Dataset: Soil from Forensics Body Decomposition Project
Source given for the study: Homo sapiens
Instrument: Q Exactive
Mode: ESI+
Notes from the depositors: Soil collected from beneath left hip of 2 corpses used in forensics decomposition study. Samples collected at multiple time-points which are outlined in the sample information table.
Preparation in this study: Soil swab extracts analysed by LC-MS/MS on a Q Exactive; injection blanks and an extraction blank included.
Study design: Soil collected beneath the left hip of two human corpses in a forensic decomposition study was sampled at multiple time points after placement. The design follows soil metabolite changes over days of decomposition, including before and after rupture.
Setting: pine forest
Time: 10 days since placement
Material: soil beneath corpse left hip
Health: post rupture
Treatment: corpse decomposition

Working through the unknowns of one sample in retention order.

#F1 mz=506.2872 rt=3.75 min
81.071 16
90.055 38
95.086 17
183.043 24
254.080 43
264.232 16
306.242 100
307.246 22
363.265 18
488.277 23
Mass differences fit H2O to 488.277. Fragments with one fitting formula: 95.086 C7H11+, 90.055 C3H8NO2+.

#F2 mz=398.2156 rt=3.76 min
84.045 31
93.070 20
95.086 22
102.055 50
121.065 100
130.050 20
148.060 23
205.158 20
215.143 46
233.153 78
Likely formula C20H31NO7 ([M+H]+, ion C20H32NO7+).
Fragment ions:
- 84.045 C4H6NO+
- 93.070 C7H9+
- 95.086 C7H11+
- 102.055 C4H8NO2+
- 121.065 C8H9O+
- 130.050 C5H8NO3+
- 148.060 C5H10NO4+
- 205.158 C14H21O+ (C6H11NO6 lost)
- 215.143 C15H19O+ (C5H13NO6 lost)
- 233.153 C15H21O2+ (C5H11NO5 lost)

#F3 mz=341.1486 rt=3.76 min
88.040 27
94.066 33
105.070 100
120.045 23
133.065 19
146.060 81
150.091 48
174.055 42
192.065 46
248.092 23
Likely formula C19H20N2O4 ([M+H]+, ion C19H21N2O4+).
Fragment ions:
- 88.040 C3H6NO2+
- 94.066 C6H8N+
- 105.070 C8H9+
- 120.045 C7H6NO+
- 133.065 C9H9O+
- 146.060 C9H8NO+ (C10H13NO3 lost)
- 150.091 C9H12NO+ (C10H9NO3 lost)
- 174.055 C10H8NO2+ (C9H13NO2 lost)
- 192.065 C10H10NO3+ (C9H11NO lost)
- 248.092 C13H14NO4+ (C6H7N lost)

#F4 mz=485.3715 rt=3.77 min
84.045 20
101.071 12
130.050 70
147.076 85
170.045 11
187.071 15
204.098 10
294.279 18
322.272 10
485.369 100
Fragments with one fitting formula: 147.076 C5H11N2O3+, 130.050 C5H8NO3+, 101.071 C4H9N2O+, 84.045 C4H6NO+.

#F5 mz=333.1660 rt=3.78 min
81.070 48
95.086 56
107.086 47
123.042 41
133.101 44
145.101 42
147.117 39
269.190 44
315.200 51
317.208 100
Fragments with one fitting formula: 107.086 C8H11+, 95.086 C7H11+, 81.070 C6H9+.

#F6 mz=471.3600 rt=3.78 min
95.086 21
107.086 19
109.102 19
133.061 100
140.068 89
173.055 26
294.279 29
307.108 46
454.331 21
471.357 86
Fragments with one fitting formula: 173.055 C6H9N2O4+, 109.102 C8H13+, 107.086 C8H11+, 95.086 C7H11+.

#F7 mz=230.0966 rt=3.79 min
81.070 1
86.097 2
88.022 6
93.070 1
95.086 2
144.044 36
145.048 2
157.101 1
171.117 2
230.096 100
Tentative formulas, best first: C14H13FNO+ 0.34. Fragments with one fitting formula: 95.086 C7H11+, 86.097 C5H12N+.

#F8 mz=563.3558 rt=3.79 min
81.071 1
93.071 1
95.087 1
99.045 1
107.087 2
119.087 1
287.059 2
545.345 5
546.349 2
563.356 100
Mass differences fit H2O to 545.345. Fragments with one fitting formula: 81.071 C6H9+.

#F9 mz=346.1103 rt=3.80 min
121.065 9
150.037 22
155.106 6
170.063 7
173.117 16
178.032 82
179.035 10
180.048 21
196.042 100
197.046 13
[M+H]+ of C18H19NO4S; best candidate, uncertain: COc1ccc(C2Sc3ccccc3N(CCO)C(=O)C2O)cc1. Class: Benzothiazepines.
Possible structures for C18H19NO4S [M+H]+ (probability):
- 58% COc1ccc(C2Sc3ccccc3N(CCO)C(=O)C2O)cc1
- 42% none of these
Fragment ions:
- 121.065 C8H9O+
- 150.037 C8H8NS+ (C10H12O4 lost)
- 155.106 C9H15O2+ (C9H5NO2S lost)
- 170.063 C8H12NOS+ (C10H8O3 lost)
- 178.032 C9H8NOS+ (C9H12O3 lost)
- 180.048 C9H10NOS+ (C9H10O3 lost)
- 196.042 C9H10NO2S+ (C9H10O2 lost)

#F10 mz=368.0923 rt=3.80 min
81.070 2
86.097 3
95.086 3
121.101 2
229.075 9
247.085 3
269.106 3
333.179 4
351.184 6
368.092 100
The ion is C18H19NNaO4S+. This ion alone may not settle the call.
Fragment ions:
- 81.070 C6H9+
- 86.097 C5H12N+
- 95.086 C7H11+
- 247.085 C13H13NO4+•
- 269.106 C16H15NO3+•
- 368.092 precursor

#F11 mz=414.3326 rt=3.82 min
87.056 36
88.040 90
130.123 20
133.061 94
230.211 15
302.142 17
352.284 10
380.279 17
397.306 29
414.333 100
Probably FA 18:1 amide of asparagine, C22H40N2O4, as [M+NH4]+.
Fragment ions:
- 87.056 C3H7N2O+
- 88.040 C3H6NO2+
- 130.123 C7H16NO+
- 133.061 C4H9N2O3+
- 230.211 C13H28NO2+ (C9H16N2O2 lost)
- 352.284 C21H38NO3+ (CH6N2O lost)
- 397.306 C22H41N2O4+ (NH3 lost)
- 414.333 precursor

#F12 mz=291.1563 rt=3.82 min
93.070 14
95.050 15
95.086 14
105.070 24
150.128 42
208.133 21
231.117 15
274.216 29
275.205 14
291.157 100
Fragments with one fitting formula: 150.128 C10H16N+, 105.070 C8H9+, 95.086 C7H11+, 93.070 C7H9+.

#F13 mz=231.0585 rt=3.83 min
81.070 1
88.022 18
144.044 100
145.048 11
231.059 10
[M+H]+ of C12H10N2OS; best candidate, uncertain: 3-(4,5-dihydro-1,3-thiazole-2-carbonyl)-1H-indole, O=C(C1=NCCS1)c1c[nH]c2ccccc12.
Possible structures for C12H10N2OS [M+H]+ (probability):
- 56% 3-(4,5-dihydro-1,3-thiazole-2-carbonyl)-1H-indole, O=C(C1=NCCS1)c1c[nH]c2ccccc12
- 44% none of these
Fragment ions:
- 88.022 C3H6NS+ (C9H5NO lost)
- 144.044 C9H6NO+ (C3H5NS lost)
- 231.059 precursor

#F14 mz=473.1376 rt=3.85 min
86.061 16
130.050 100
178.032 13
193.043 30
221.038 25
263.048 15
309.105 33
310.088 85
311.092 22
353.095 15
Tentative formulas, best first: C23H25N2O7S+ 0.10. Fragments with one fitting formula: 130.050 C5H8NO3+, 86.061 C4H8NO+.

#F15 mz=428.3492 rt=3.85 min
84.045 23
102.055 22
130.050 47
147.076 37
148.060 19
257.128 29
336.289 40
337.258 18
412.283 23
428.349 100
Best ion formula, uncertain: C23H46N3O4+.
Fragment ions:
- 84.045 C4H6NO+
- 102.055 C4H8NO2+
- 130.050 C5H8NO3+
- 147.076 C5H11N2O3+
- 148.060 C5H10NO4+
- 336.289 C21H38NO2+ (C2H8N2O2 lost)
- 428.349 precursor

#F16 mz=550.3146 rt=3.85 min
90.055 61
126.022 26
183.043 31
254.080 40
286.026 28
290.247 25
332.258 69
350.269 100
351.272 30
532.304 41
Mass differences fit H2O to 532.304. Fragments with one fitting formula: 90.055 C3H8NO2+.

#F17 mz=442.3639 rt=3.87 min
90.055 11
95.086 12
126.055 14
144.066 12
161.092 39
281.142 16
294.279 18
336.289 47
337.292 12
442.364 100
Tentative formulas, best first: C24H48N3O4+ 0.19. Fragments with one fitting formula: 161.092 C6H13N2O3+, 144.066 C6H10NO3+, 95.086 C7H11+, 90.055 C3H8NO2+.

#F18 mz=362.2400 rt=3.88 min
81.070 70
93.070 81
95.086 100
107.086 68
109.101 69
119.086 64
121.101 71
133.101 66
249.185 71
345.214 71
Tentative formulas, best first: C18H33N3NaO3+ 0.12. Mass differences fit NH3 to 345.214. Fragments with one fitting formula: 119.086 C9H11+, 109.101 C8H13+, 107.086 C8H11+, 95.086 C7H11+, 93.070 C7H9+, 81.070 C6H9+.

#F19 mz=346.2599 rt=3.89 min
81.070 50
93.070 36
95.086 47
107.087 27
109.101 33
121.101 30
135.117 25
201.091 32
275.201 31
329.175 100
The ion is C18H36NO5+. A better scan would help confirm this.
Fragment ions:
- 81.070 C6H9+
- 93.070 C7H9+
- 95.086 C7H11+
- 109.101 C8H13+
- 275.201 C18H27O2+ (H9NO3 lost)

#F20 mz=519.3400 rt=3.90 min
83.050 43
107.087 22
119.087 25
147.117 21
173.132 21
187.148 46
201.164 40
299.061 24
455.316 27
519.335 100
Fragments with one fitting formula: 173.132 C13H17+, 83.050 C5H7O+.

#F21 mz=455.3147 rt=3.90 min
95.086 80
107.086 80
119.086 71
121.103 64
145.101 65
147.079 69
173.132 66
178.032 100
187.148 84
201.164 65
The ion is C29H43O4+.
Fragment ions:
- 95.086 C7H11+
- 107.086 C8H11+
- 119.086 C9H11+
- 173.132 C13H17+
- 187.148 C14H19+
- 201.164 C15H21+

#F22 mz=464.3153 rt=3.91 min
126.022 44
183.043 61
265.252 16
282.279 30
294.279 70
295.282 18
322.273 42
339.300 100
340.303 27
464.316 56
Not annotated.

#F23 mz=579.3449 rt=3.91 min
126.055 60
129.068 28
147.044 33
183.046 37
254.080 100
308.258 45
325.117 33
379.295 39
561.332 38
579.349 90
No confident match or formula.

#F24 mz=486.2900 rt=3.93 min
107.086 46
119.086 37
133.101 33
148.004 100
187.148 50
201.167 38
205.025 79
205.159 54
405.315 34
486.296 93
Fragments with one fitting formula: 119.086 C9H11+, 107.086 C8H11+.

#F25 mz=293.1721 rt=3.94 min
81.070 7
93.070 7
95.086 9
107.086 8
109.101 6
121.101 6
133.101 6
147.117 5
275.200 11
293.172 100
Fragments with one fitting formula: 109.101 C8H13+, 107.086 C8H11+, 95.086 C7H11+, 93.070 C7H9+, 81.070 C6H9+.

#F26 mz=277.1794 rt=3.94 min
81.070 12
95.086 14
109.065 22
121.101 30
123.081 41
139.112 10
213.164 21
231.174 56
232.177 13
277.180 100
[M+H]+ of C17H24O3; best candidate, uncertain: 13-Keto-8(14)-Podocarpen-18-oic acid, CC1(C(=O)O)CCCC2(C)C3CCC(=O)C=C3CCC12.
Possible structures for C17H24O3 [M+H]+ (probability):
- 61% 13-Keto-8(14)-Podocarpen-18-oic acid, CC1(C(=O)O)CCCC2(C)C3CCC(=O)C=C3CCC12
- 4% CC1(C(=O)O)CCC2C(CCC3=CC(=O)CCC32C)C1
- 3% CC(C)=C1CC(C)(C(=O)O)C23CCCC12CC(=O)CC3
- 32% none of these
Fragment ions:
- 81.070 C6H9+ (C11H16O3 lost)
- 95.086 C7H11+ (C10H14O3 lost)
- 109.065 C7H9O+ (C10H16O2 lost)
- 123.081 C8H11O+ (C9H14O2 lost)
- 139.112 C9H15O+ (C8H10O2 lost)
- 213.164 C16H21+ (CH2O2 + H2O lost)
- 231.174 C16H23O+ (CH2O2 lost)
- 277.180 precursor

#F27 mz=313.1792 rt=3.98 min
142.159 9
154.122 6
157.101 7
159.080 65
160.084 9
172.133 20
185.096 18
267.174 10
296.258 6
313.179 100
Likely formula C20H24O3 ([M+H]+, ion C20H25O3+).
Possible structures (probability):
- 11% Cc1c2c(cc3occc13)C1(C)CCCC(C)(C(=O)O)C1CC2 as [M+H]+
- 3% C=C(CO)c1ccc2c(c1)C(O)CC1C(C)(C(=O)O)CCCC21C as [M+H-H2O]+
- 86% none of these
Fragment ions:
- 157.101 C12H13+ (C8H12O3 lost)
- 159.080 C11H11O+ (C9H14O2 lost)
- 185.096 C13H13O+ (C7H12O2 lost)
- 267.174 C19H23O+ (CH2O2 lost)
- 313.179 precursor

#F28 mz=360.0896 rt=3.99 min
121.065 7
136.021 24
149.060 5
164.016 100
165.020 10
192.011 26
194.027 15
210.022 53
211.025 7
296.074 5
[M+H]+ of C18H17NO5S; best candidate, uncertain: COc1ccc(C2Sc3ccccc3N(CC(=O)O)C(=O)C2O)cc1. Class: Benzothiazepines.
Possible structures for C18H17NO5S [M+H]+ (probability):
- 67% COc1ccc(C2Sc3ccccc3N(CC(=O)O)C(=O)C2O)cc1
- 33% none of these
Fragment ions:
- 121.065 C8H9O+
- 136.021 C7H6NS+
- 149.060 C9H9O2+
- 164.016 C8H6NOS+ (C10H12O4 lost)
- 192.011 C9H6NO2S+ (C9H12O3 lost)
- 194.027 C9H8NO2S+ (C9H10O3 lost)
- 210.022 C9H8NO3S+ (C9H10O2 lost)
- 296.074 C17H14NO2S+ (CH2O2 + H2O lost)

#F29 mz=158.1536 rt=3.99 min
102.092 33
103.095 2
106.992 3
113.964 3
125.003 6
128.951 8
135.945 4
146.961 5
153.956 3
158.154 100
Best ion formula, uncertain: C9H20NO+.
Fragment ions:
- 102.092 C5H12NO+ (C4H8 lost)
- 158.154 precursor

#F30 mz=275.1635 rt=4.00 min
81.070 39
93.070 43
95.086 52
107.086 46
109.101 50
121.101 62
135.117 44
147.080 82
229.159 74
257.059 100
Mass differences fit CH2O2 to 229.159. Fragments with one fitting formula: 109.101 C8H13+, 107.086 C8H11+, 95.086 C7H11+, 93.070 C7H9+, 81.070 C6H9+.

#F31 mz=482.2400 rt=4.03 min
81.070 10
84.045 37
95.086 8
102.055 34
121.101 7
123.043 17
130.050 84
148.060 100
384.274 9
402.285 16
Tentative formulas, best first: C21H40NO9S+ 0.12. Mass differences fit SO3 to 402.285. Fragments with one fitting formula: 130.050 C5H8NO3+, 102.055 C4H8NO2+, 95.086 C7H11+, 84.045 C4H6NO+, 81.070 C6H9+.

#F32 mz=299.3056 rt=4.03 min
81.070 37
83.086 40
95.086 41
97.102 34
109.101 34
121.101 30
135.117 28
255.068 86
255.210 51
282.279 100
Mass differences fit NH3 to 282.279. Fragments with one fitting formula: 97.102 C7H13+, 95.086 C7H11+, 83.086 C6H11+, 81.070 C6H9+.

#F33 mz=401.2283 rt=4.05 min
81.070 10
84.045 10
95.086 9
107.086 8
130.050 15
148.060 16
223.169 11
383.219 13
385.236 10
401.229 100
Mass differences fit H2O to 383.219. Fragments with one fitting formula: 130.050 C5H8NO3+, 107.086 C8H11+, 95.086 C7H11+, 84.045 C4H6NO+, 81.070 C6H9+.

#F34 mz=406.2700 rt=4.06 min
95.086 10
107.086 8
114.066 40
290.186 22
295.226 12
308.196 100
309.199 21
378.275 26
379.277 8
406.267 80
Tentative formulas, best first: C22H36N3O4+ 0.82. Top candidate: [M+H]+ of C22H35N3O4. If C22H36N3O4+: peaks explained: 378.275 C21H36N3O3+, 308.196 C16H26N3O3+, 295.226 C18H31O3+, 290.186 C16H24N3O2+, 114.066 C4H8N3O+, 107.086 C8H11+, 95.086 C7H11+. Mass differences fit CO to 378.275.
